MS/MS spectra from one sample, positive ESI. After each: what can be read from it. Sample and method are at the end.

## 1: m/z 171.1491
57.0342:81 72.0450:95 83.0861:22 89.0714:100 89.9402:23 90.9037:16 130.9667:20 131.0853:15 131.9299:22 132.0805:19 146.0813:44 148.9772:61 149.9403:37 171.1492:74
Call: Ion C9H19N2O+, likely [M+H]+ of C9H18N2O; structure open. Retention 2.9 min.

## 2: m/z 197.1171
74.0970:66 91.0547:50[C7H7+] 93.0702:18[C7H9+] 100.0760:20 107.0858:53[C8H11+] 109.1014:11[C8H13+] 128.9509:17 133.1011:48 135.1168:51 151.1113:11[C10H15O+] 161.0960:33[C11H13O+] 179.1065:100[C11H15O2+] 180.1099:15 197.1164:70[C11H17O3+ precursor]
Call: Likely Loliolide, CC1(C)CC(O)CC2(C)OC(=O)C=C12 (C11H16O3, [M+H]+). Likely class: Benzofurans. Estimated probability 0.81. Retention 2.8 min.
Structure candidates for C11H16O3 [M+H]+, most likely first: Loliolide, CC1(C)CC(O)CC2(C)OC(=O)C=C12: 81% | none of these: 19%

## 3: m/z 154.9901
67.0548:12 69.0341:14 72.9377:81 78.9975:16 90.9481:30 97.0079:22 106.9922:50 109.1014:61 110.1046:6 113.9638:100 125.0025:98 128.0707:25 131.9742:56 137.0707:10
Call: Reads as iron adduct ion (FeC4H7N2O+). Estimated probability 0.90. Retention 3.0 min.

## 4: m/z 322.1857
74.0970:100 93.0704:10[C7H9+] 95.0856:13[C7H11+] 107.0854:13[C8H11+] 121.1012:21 123.0805:11[C8H11O+] 145.1012:12 147.1169:11 159.1171:11 167.1068:10[C10H15O2+] 173.1320:14 243.1379:13 259.1326:12 261.1480:26
Call: Tentative composition C14H28NO7+. This spectrum alone may not be enough to confirm it. Estimated probability 0.70. Retention 3.0 min.

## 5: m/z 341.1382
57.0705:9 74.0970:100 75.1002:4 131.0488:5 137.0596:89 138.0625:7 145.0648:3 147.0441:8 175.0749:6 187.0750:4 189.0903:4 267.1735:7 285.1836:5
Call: Ion C20H21O5+, likely [M+H]+ of C20H20O5; structure open. Much of the strong signal is not assigned to this ion. Retention 2.6 min.

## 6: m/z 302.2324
55.9352:16 57.0704:11[C4H9+] 74.0969:100[C4H12N+] 93.0701:7[C7H9+] 105.0699:7[C8H9+] 107.0854:11[C8H11+] 118.0410:6 135.0804:7[C9H11O+] 146.0356:11 147.0440:52 147.0800:7 173.0963:6 218.7985:14 281.9818:6
Call: Tentative composition C16H32NO4+. Estimated probability 0.60. Retention 2.6 min.

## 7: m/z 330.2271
57.0706:10[C4H9+] 74.0969:100[C4H12N+] 81.0703:6[C6H9+] 107.0858:8[C8H11+] 119.0856:7[C9H11+] 137.0592:10[C8H9O2+] 145.1010:7 151.0751:6[C9H11O2+] 159.1167:6 163.0751:8[C10H11O2+] 203.1071:12 215.1066:6 267.1733:6 285.1849:8
Call: Tentative composition C17H32NO5+. Estimated probability 0.60. Retention 3.0 min.

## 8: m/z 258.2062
57.0705:10[C4H9+] 74.0970:100 75.1003:5 119.0856:13[C9H11+] 133.1017:7 137.0959:8[C9H13O+] 147.0440:5 159.0803:6 161.0958:7 173.1324:8 179.1063:10 201.1272:27 225.1110:6 229.0498:6
Call: Tentative composition C14H28NO3+. Estimated probability 0.79. Retention 2.5 min.

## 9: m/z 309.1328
74.0970:100 81.0704:10[C6H9+] 107.0494:13[C7H7O+] 107.0858:14[C8H11+] 137.0596:14[C8H9O2+] 159.0809:11[C11H11O+] 173.0958:13[C12H13O+] 201.1275:15[C14H17O+] 219.1015:11[C13H15O3+] 219.9635:10 245.1170:38[C15H17O3+] 263.1281:20[C15H19O4+] 291.1561:10 309.1303:19[C16H21O6+ precursor]
Call: Ion C16H21O6+, likely [M+H]+ of C16H20O6; structure open. Estimated probability 0.87. Retention 2.6 min.

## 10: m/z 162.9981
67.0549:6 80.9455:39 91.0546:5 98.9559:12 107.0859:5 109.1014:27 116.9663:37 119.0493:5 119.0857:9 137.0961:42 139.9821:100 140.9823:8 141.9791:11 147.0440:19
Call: Reads as inorganic or metal-containing ion. This scan alone may not settle the call. Estimated probability 0.78. Retention 2.8 min.

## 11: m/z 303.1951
55.9350:16 74.0969:12 81.0702:4[C6H9+] 107.0854:3[C8H11+] 118.0415:4[C8H6O+•] 119.0491:3[C8H7O+] 135.0804:3[C9H11O+] 146.0362:7[C9H6O2+•] 147.0440:35[C9H7O2+] 148.0475:4 191.9871:5 259.1320:3 281.9834:5 303.1950:100[C19H27O3+ precursor]
Call: Tentative composition C19H27O3+. Estimated probability 0.83. Retention 2.6 min.

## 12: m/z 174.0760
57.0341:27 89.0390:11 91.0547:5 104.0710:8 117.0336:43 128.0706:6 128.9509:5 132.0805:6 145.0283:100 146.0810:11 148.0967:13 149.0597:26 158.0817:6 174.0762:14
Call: Tentative composition C7H12NO4+. Much of the strong signal is not assigned to this ion. Retention 2.8 min.

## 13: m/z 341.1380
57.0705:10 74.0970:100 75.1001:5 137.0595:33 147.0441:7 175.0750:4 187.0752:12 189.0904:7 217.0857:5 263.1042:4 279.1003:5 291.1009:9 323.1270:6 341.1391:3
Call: The ion is C20H21O5+. Much of the strong signal is not assigned to this ion. Retention 3.0 min.

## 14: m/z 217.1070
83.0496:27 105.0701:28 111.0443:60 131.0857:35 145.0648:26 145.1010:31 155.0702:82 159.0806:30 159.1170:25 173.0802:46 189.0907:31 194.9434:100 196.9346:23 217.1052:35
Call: Tentative composition C10H17O5+. This scan alone may not settle the call. Retention 2.5 min.

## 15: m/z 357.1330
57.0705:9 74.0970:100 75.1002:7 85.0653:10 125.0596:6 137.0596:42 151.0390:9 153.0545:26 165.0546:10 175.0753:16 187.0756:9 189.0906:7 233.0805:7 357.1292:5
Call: Ion C20H21O6+, likely [M+H]+ of C20H20O6; structure open. Much of the strong signal is not assigned to this ion. Retention 3.0 min.

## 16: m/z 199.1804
57.0340:10[C3H5O+] 74.0970:100[C4H12N+] 83.0862:10[C6H11+] 91.0545:14[C7H7+] 92.0579:13 95.0859:10[C7H11+] 100.0760:28[C5H10NO+] 107.0858:17[C8H11+] 109.1014:22[C8H13+] 128.9509:24 135.0803:11 137.0958:13 146.9609:10 199.1803:22[C11H23N2O+ precursor]
Call: Ion C11H23N2O+, likely [M+H]+ of C11H22N2O; structure open. Likely class: Organic carbonic acids and derivatives. This scan alone may not settle the call. Estimated probability 0.91. Retention 2.6 min.
Structure candidates for C11H22N2O [M+H]+, most likely first: 3-cyclohexyl-1,1-diethylurea, CCN(CC)C(=O)NC1CCCCC1: 41% | none of these: 59%

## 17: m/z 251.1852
59.0498:100[C3H7O+] 81.0703:9[C6H9+] 95.0857:9[C7H11+] 99.0443:7[C5H7O2+] 107.0856:11[C8H11+] 119.0861:9[C9H11+] 123.0804:8[C8H11O+] 133.1013:8 145.1015:9 147.0805:8 205.1224:7 231.0310:14 231.0543:9 233.0799:8
Call: Tentative composition C12H27O5+. Estimated probability 0.60. Retention 2.5 min.
Structure candidates for C12H26O5 [M+H]+, most likely first: Tetrapropylene glycol, CC(O)COC(C)COC(C)COC(C)CO: 20% | CC(O)COC(C)COCC(C)OCC(C)O: 13% | CCC(O)OC(C)COCC(C)OC(O)CC: 3% | none of these: 64%

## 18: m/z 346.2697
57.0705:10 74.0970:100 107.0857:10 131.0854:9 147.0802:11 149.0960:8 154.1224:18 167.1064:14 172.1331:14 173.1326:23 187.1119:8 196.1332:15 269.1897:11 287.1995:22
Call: Fragments with one fitting formula: 172.1331 C9H18NO2+, 154.1224 C9H16NO+, 107.0857 C8H11+, 74.0970 C4H12N+. Candidate ion formulas, none certain: C17H36N3O4+, score 0.43. Retention 2.7 min.

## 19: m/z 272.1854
74.0970:100 93.0699:14[C7H9+] 95.0857:14[C7H11+] 119.0853:12[C9H11+] 145.1007:16 157.1009:15 173.0961:21[C12H13O+] 185.0954:13 187.1103:14 201.1261:12 215.1057:13 215.1425:26 227.1414:15 229.1227:20
Call: Tentative composition C14H26NO4+. Estimated probability 0.77. Retention 2.8 min.

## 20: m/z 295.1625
59.0497:17[C3H7O+] 74.0971:71[C4H12N+] 81.0702:18[C6H9+] 105.0699:14[C8H9+] 107.0495:19[C7H7O+] 107.0856:15[C8H11+] 109.0647:15[C7H9O+] 119.0853:15[C9H11+] 133.0642:17[C9H9O+] 145.1007:15 203.1057:14 233.1165:13 236.1255:67[C11H19NNaO3+] 295.1624:100[C13H24N2NaO4+ precursor]
Call: Tentative composition C13H24N2NaO4+. This ion alone may not settle the call. Estimated probability 0.88. Retention 2.7 min.

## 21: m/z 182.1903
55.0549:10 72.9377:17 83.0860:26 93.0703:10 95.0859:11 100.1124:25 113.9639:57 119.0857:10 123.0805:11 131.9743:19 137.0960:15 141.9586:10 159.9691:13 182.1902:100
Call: Tentative composition C12H24N+. Retention 3.0 min.

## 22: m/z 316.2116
57.0705:11[C4H9+] 74.0970:100 75.1002:4 99.0808:8[C6H11O+] 120.0558:71 121.0590:4 145.1012:3 147.0800:4 149.0957:4 171.0801:3 173.0962:5[C12H13O+] 199.1125:6[C14H15O+] 218.1282:7 241.1578:11
Call: Tentative composition C16H30NO5+. Estimated probability 0.88. Retention 2.4 min.

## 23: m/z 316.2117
57.0705:9[C4H9+] 74.0970:100 95.0855:5[C7H11+] 107.0855:7[C8H11+] 109.0644:5[C7H9O+] 109.1010:5[C8H13+] 119.0852:5[C9H11+] 120.0555:5 145.1005:7 149.0961:5 177.0548:13 199.1114:6[C14H15O+] 271.2045:5 273.1113:7
Call: Tentative composition C16H30NO5+. Estimated probability 0.88. Retention 2.8 min.

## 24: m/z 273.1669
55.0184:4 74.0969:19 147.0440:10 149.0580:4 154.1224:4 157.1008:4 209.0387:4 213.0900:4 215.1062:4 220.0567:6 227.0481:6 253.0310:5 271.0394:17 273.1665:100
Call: The ion is C12H26NaO5+. This ion alone may not settle the call. Retention 2.6 min.

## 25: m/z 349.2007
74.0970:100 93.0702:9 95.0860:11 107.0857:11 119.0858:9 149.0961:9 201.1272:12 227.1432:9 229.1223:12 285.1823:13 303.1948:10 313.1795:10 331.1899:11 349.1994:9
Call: Ion C20H29O5+, likely [M+H]+ of C20H28O5; structure open. Retention 2.9 min.

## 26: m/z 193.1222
58.0658:38 93.0704:67[C7H9+] 105.0701:46[C8H9+] 107.0857:69[C8H11+] 119.0855:62[C9H11+] 133.1012:53 135.0441:100[C8H7O2+] 135.0805:75[C9H11O+] 135.1168:98 147.0804:51 147.1169:53 149.0960:45 175.1118:66[C12H15O+] 193.1218:41[C12H17O2+ precursor]
Call: Ion C12H17O2+, likely [M+H]+ of C12H16O2; structure open. Estimated probability 0.84. Retention 2.5 min.

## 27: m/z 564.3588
50.9872:6 74.0969:14 77.9622:5 87.0446:9[C4H7O2+] 89.0602:100[C4H9O2+] 133.0858:43 177.1123:10[C8H17O4+] 217.9830:38 257.2805:6 262.0312:6 311.0968:6
Call: [M+NH4]+ of C24H50O13; best candidate, uncertain: dodecaethylene glycol, OCCOCCOCCOCCOCCOCCOCCOCCOCCOCCOCCOCCO. Likely class: Organooxygen compounds. Estimated probability 0.55. Retention 2.7 min.
Structure candidates for C24H50O13 [M+NH4]+, most likely first: dodecaethylene glycol, OCCOCCOCCOCCOCCOCCOCCOCCOCCOCCOCCOCCO: 55% | none of these: 45%

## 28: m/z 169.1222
57.0706:19[C4H9+] 72.0450:35 81.0704:12[C6H9+] 83.0497:18[C5H7O+] 85.0289:100[C4H5O2+] 89.0714:39 107.0858:26[C8H11+] 109.0651:23[C7H9O+] 109.1015:18[C8H13+] 123.1169:13[C9H15+] 128.9509:13 148.9770:22 151.1117:18[C10H15O+] 169.1221:22[C10H17O2+ precursor]
Call: Ion C10H17O2+, likely [M+H]+ of C10H16O2; structure open. Estimated probability 0.89. Retention 2.7 min.

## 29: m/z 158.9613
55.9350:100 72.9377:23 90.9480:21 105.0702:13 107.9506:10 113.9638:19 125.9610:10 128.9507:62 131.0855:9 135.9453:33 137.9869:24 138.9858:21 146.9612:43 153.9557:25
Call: Reads as inorganic or metal-containing ion. Estimated probability 0.80. Retention 2.9 min.

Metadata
Source given for the study: environmental samples
Acquired on: Q Exactive HF
Preparation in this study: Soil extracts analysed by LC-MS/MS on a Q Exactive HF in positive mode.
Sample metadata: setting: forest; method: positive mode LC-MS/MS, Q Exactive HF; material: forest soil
Title: Tuebingen Forest Soil Meta-Metabolome
Tags: Soil, Meta-Metabolome
Repository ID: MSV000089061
